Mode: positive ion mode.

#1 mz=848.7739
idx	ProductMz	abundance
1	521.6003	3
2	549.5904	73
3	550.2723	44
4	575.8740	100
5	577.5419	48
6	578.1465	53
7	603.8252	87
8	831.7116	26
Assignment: Best ion formula, uncertain: C53H102NO6+. Some main peaks are unassigned, so the spectrum may be mixed. tR 27.8 min.

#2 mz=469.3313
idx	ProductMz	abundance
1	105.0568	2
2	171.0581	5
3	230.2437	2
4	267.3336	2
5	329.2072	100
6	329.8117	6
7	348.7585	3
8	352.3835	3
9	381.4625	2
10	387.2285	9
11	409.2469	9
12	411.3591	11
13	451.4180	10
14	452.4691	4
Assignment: Best ion formula, uncertain: C28H46NaO4+. A better scan would help confirm this. tR 27.7 min.

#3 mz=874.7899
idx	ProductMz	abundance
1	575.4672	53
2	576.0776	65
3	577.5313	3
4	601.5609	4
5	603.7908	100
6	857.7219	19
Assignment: Best ion formula, uncertain: C55H104NO6+. Some main peaks are unassigned, so the spectrum may be mixed. tR 27.8 min.

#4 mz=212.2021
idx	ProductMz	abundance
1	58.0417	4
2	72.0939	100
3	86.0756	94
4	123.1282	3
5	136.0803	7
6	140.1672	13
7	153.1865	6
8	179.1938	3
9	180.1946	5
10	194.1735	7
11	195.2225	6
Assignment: The ion is C13H26NO+. Some main peaks are unassigned, so the spectrum may be mixed. tR 27.7 min.

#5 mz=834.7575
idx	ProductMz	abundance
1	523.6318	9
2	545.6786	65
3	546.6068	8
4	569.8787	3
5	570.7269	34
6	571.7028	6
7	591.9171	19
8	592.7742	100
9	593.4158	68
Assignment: Best ion formula, uncertain: C52H100NO6+. A better scan would help confirm this. tR 27.8 min.

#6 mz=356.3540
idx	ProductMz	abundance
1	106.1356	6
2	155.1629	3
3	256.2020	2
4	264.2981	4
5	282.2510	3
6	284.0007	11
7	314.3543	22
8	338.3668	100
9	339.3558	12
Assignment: The ion is C22H46NO2+. Some main peaks are unassigned, so the spectrum may be mixed. tR 27.8 min.

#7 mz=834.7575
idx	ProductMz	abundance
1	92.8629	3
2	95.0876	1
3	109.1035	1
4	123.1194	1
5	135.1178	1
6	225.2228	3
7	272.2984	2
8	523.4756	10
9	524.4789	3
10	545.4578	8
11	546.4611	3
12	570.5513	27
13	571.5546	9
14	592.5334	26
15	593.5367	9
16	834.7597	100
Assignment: Best ion formula, uncertain: C52H100NO6+. A better scan would help confirm this. tR 27.8 min.

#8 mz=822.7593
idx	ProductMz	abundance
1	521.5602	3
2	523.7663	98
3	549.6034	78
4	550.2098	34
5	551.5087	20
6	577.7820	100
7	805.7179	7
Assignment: Best ion formula, uncertain: C51H100NO6+. Some main peaks are unassigned, so the spectrum may be mixed. tR 27.8 min.

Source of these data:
Source: Homo sapiens
MS platform: LTQ Orbitrap Velos
Preparation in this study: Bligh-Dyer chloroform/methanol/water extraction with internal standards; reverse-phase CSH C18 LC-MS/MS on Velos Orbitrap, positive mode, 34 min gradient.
Strain: HEK293T
Material: cells
Time: 48 h
Treatment: viral protein NSP8 plasmid
Title: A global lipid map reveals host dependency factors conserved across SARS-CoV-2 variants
